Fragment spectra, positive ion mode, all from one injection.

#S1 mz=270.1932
83.053 1%
84.072 1%
86.089 4%
98.053 14%
99.057 1%
110.063 2%
112.082 1%
113.102 3%
116.066 1%
120.076 1%
125.066 1%
127.084 1%
129.098 2%
130.101 1%
136.074 1%
138.124 5%
139.109 1%
141.098 8%
142.098 1%
155.081 1%
156.071 1%
157.094 1%
166.120 8% "C8H14N4+•"
167.120 1%
180.149 1%
182.163 1%
183.147 37%
184.150 4%
210.158 1%
211.143 50% "C11H19N2O2+ loss of CH5N3"
212.144 6%
213.143 1%
236.140 1%
240.135 1%
253.166 7% "C12H21N4O2+ loss of NH3"
270.193 100% "C12H24N5O2+ (precursor)"
Interpretation: C12H24N5O2+; most likely C12H23N5O2 as [M+H]+. No structure assigned. Likely class: Carboxylic acids and derivatives. RT = 0.7 min.
Candidates for C12H23N5O2 [M+H]+, with the chance of each: 0.16 cyclo(L-Leu-Arg), CC(C)CC1NC(=O)C(CCCNC(=N)N)NC1=O | 0.84 not listed

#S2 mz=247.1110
84.036 5%
84.074 4%
86.090 14%
88.031 2%
93.039 2%
104.047 71%
105.059 2%
106.043 2%
110.066 8%
115.043 1%
116.033 2%
116.066 100%
117.068 8%
125.068 2%
129.098 3%
132.098 6%
144.077 14%
145.079 2%
171.074 2%
173.109 2%
181.101 2%
182.080 4% "C9H12NO3+ loss of CH7NS"
187.106 1%
199.107 12% "C9H15N2O3+ loss of CH4S"
201.122 10% "C9H17N2O3+ loss of CH2S"
202.083 2%
202.125 2%
212.092 2%
219.113 6%
220.114 2%
221.100 2%
229.118 2%
230.084 1%
235.125 2%
245.164 1%
247.111 41% "C10H19N2O3S+ (precursor)"
Interpretation: Best ion formula, uncertain: C10H19N2O3S+. RT = 0.6 min.
Candidates for C10H18N2O3S [M+H]+, with the chance of each: 0.48 Methionylproline, CSCCC(N)C(=O)N1CCCC1C(=O)O | 0.52 not listed

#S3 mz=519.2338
84.037 49%
86.090 37%
102.049 53%
103.052 3%
129.061 4%
130.045 20%
141.062 4%
148.057 35%
152.105 4%
170.116 8%
195.074 3%
197.127 33% "C10H17N2O2+"
198.129 4%
213.085 5% "C9H13N2O4+"
215.138 73% "C10H19N2O3+"
216.141 7%
225.123 26% "C11H17N2O3+"
226.128 5%
241.082 24% "C10H13N2O5+"
243.134 38% "C11H19N2O4+"
244.137 6%
259.093 100% "C10H15N2O6+"
260.097 10%
277.104 67% "C10H17N2O7+"
278.106 5%
302.135 4%
303.139 4%
326.173 7%
354.169 24%
355.172 6%
372.180 26%
373.182 5%
390.190 9%
483.213 3%
501.223 6%
519.234 24% "C21H35N4O11+ (precursor)"
Interpretation: C21H35N4O11+; most likely C21H34N4O11 as [M+H]+. No structure assigned. This scan alone may not settle the call. RT = 0.6 min

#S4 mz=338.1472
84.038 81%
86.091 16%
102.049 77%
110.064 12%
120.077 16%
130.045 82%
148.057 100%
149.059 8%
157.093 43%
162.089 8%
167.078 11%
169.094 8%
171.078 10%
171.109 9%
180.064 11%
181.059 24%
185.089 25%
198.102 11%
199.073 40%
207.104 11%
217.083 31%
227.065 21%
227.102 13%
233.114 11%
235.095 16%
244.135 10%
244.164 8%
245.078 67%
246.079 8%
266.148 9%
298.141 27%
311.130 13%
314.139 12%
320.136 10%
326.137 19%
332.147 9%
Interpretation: Losses from the precursor: H2O to 320.136. Candidate ion formulas, none certain: C17H19F3N3O+ 0.14. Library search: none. RT = 1.0 min

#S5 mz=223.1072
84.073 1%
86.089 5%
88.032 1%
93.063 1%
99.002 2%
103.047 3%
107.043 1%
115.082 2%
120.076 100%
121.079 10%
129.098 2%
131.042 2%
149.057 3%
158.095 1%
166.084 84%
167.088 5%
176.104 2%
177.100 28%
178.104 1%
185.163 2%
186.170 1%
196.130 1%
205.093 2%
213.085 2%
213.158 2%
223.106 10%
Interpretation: The ion is C11H15N2O3+. This scan alone may not settle the call. Some main peaks are unassigned, so the spectrum may be mixed. RT = 0.7 min

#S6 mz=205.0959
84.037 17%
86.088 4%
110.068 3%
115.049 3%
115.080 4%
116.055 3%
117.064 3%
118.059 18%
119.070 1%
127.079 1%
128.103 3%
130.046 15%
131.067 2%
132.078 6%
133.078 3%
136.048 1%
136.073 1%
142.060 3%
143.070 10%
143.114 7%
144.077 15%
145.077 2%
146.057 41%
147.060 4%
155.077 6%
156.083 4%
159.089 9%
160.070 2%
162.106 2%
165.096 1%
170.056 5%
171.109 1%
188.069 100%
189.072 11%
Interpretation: The ion is C11H13N2O2+. This scan alone may not settle the call. Some main peaks are unassigned, so the spectrum may be mixed. RT = 1.0 min

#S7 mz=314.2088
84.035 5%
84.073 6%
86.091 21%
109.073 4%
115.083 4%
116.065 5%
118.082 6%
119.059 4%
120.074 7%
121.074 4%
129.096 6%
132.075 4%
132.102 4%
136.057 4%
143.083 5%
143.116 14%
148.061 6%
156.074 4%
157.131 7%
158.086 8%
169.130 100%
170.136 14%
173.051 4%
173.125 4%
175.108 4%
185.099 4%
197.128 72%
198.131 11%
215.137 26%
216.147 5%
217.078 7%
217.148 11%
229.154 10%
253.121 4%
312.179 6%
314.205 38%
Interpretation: The ion is C15H28N3O4+. This scan alone may not settle the call. Some main peaks are unassigned, so the spectrum may be mixed. RT = 1.1 min

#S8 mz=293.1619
83.054 13%
86.091 3%
95.053 15%
107.055 4%
109.060 6% "C2H9N2O3+"
110.064 6%
119.056 5%
120.050 3%
120.077 6% "C3H10N3O2+"
122.069 5%
124.082 15%
125.102 4%
126.110 3%
134.068 10%
135.076 4% "C4H11N2O3+"
136.084 12%
137.103 18%
138.108 5%
139.119 18%
149.077 4%
163.120 5%
202.131 4%
203.134 3%
204.148 3%
219.160 81% "C12H19N4+ loss of C2H2O3"
220.162 9%
221.175 27% "C12H21N4+ loss of C2O3"
222.180 3%
231.112 3%
247.156 54% "C13H19N4O+ loss of CH2O2"
248.158 8%
249.168 4%
265.166 17% "C13H21N4O2+ loss of CO"
275.152 11%
276.149 3%
293.161 100% "C14H21N4O3+ (precursor)"
Interpretation: Best ion formula, uncertain: C14H21N4O3+. This scan alone may not settle the call. RT = 0.8 min

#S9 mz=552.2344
91.048 4%
114.049 1%
119.044 3%
136.071 59% "C3H10N3O3+"
137.076 4%
141.062 2%
159.073 6%
185.091 1%
187.068 3%
203.102 100% "C8H15N2O4+"
204.106 9%
205.107 2%
229.118 2%
244.128 3%
261.123 3%
305.116 2%
322.145 1%
348.163 1%
350.140 5% "C21H20NO4+"
351.144 1%
360.164 1%
366.168 10% "C22H24NO4+"
367.167 3%
447.187 3%
552.231 2% "C24H34N5O10+ (precursor)"
Interpretation: Best ion formula, uncertain: C24H34N5O10+. This scan alone may not settle the call. RT = 0.9 min.
Candidates for C24H33N5O10 [M+H]+, with the chance of each: 0.34 CC(NC(=O)C(N)CC(=O)O)C(=O)NC(Cc1ccc(O)cc1)C(=O)N1CCCC1C(=O)NC(CO)C(=O)O | 0.66 not listed

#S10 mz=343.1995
81.027 3%
84.074 5%
86.090 20%
87.048 6%
88.034 3%
110.019 5%
116.065 3%
125.066 19%
129.100 4%
132.097 4%
134.042 4%
150.053 6%
153.059 3%
167.079 5%
183.147 3%
184.106 23%
185.108 3%
195.074 11%
212.103 23%
213.099 4%
227.104 3%
229.155 100% "C11H21N2O3+"
230.156 9%
239.138 36% "C12H19N2O3+"
240.144 3%
267.135 55% "C13H19N2O4+ loss of C2H8N2O"
268.139 8%
284.163 15%
285.146 8% "C13H21N2O5+ loss of C2H6N2"
308.164 13%
309.147 71%
310.150 10%
325.189 22% "C15H25N4O4+ loss of H2O"
326.174 55%
327.176 8%
343.199 53% "C15H27N4O5+ (precursor)"
Interpretation: Best ion formula, uncertain: C15H27N4O5+. This scan alone may not settle the call. RT = 0.8 min

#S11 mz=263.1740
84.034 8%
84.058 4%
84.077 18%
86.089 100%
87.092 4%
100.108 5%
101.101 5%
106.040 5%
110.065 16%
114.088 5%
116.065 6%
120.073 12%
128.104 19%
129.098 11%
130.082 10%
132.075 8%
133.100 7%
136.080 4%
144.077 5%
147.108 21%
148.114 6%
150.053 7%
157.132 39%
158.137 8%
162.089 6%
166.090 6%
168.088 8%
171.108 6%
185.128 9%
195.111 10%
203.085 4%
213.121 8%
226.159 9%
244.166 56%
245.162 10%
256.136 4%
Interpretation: Losses from the precursor: C5H8 to 195.111. Low-mass fragments fit 133.100 C10H13+. No formula scored well. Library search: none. RT = 0.9 min

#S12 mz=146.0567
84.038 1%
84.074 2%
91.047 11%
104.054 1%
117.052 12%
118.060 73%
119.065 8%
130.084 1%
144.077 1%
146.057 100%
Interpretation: Candidate ion formulas, none certain: C4H8N3O3+ 0.09. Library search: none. RT = 0.8 min

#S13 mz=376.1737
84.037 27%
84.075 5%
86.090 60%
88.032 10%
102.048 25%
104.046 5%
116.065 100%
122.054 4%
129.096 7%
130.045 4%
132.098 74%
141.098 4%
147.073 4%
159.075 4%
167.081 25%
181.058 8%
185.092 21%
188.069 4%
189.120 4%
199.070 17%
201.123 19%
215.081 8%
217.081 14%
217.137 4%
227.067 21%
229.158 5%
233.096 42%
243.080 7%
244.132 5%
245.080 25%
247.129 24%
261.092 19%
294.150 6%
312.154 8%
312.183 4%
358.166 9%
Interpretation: Best ion formula, uncertain: C15H26N3O8+. This scan alone may not settle the call. Some main peaks are unassigned, so the spectrum may be mixed. RT = 0.7 min

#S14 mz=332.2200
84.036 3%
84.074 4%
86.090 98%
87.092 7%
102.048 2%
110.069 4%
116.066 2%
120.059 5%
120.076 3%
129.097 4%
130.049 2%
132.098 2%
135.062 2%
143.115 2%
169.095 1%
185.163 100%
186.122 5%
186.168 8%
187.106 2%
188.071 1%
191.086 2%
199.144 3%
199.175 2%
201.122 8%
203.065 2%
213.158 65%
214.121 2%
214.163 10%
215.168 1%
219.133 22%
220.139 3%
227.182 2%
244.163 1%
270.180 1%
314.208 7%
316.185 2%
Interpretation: C15H30N3O5+; most likely C15H29N3O5 as [M+H]+. No structure assigned. RT = 0.7 min

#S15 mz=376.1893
86.089 4%
116.066 21%
119.045 1%
120.076 2%
129.098 1%
136.072 19% "C3H10N3O3+"
137.075 1%
157.095 3%
171.110 4%
201.124 1%
205.117 4%
217.080 2%
219.148 1%
225.159 1%
229.118 1%
233.128 100% "C13H17N2O2+"
234.131 11%
245.077 2%
261.124 60% "C14H17N2O3+"
262.129 9%
263.130 1%
270.182 4%
279.135 22%
280.136 3%
376.189 13% "C19H26N3O5+ (precursor)"
Interpretation: [M+H]+ of C19H25N3O5; probably Pro-Tyr-Pro, O=C(NC(Cc1ccc(O)cc1)C(=O)N1CCCC1C(=O)O)C1CCCN1 or a near isomer. RT = 1.0 min.
Candidates for C19H25N3O5 [M+H]+, with the chance of each: 0.74 Pro-Tyr-Pro, O=C(NC(Cc1ccc(O)cc1)C(=O)N1CCCC1C(=O)O)C1CCCN1 | 0.26 not listed

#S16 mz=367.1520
117.054 8% "C5H9O3+"
118.059 14%
120.077 7%
130.061 25%
132.075 8%
143.071 5% "C7H11O3+"
144.076 41%
146.056 47%
147.059 5%
154.055 5%
156.078 20%
167.077 6%
168.079 14% "C9H12O3+•"
170.058 13% "C8H10O4+•"
182.065 5% "C5H12NO6+"
183.090 7%
184.071 6%
188.069 67% "C11H10NO2+"
189.072 8%
202.078 7%
205.096 8% "C11H13N2O2+"
218.065 21% "C8H12NO6+"
229.096 82% "C13H13N2O2+"
230.096 9%
231.171 7%
247.109 8% "C13H15N2O3+"
251.150 10%
258.112 9% "C15H16NO3+"
271.111 8%
276.124 41% "C15H18NO4+ loss of C2H5NO3"
303.134 9% "C16H19N2O4+ loss of CH2O2 + H2O"
331.133 21%
332.115 43%
349.141 100% "C17H21N2O6+ loss of H2O"
350.146 18%
367.151 6% "C17H23N2O7+ (precursor)"
Interpretation: [M+H]+ of C17H22N2O7; probably 1-beta-D-Glucopyranosyl-L-tryptophan, NC(Cc1cn(C2OC(CO)C(O)C(O)C2O)c2ccccc12)C(=O)O or a near isomer. RT = 0.8 min.
Candidates for C17H22N2O7 [M+H]+, with the chance of each: 0.30 Tryptophan 2-C-mannoside, NC(Cc1c(C2OC(CO)C(O)C(O)C2O)[nH]c2ccccc12)C(=O)O | 0.22 1-beta-D-Glucopyranosyl-L-tryptophan, NC(Cc1cn(C2OC(CO)C(O)C(O)C2O)c2ccccc12)C(=O)O | 0.03 O=C(O)C1Cc2c([nH]c3ccccc23)C(C(O)C(O)C(O)C(O)CO)N1 | 0.45 not listed

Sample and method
Organism listed for the study: Homo sapiens
Acquired on: maXis
Study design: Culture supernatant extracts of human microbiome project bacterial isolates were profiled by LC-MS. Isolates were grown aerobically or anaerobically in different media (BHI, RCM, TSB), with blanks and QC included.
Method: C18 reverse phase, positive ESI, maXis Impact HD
Extract: SPE, 100% methanol elution
Setting: aerobic
Material: culture supernatant
Strain: Lactobacillus gasseri SV-16A-US
Medium: tryptic soy broth
Title: HMP cultures full set
Tags: bacteria, cultures, gut
Repository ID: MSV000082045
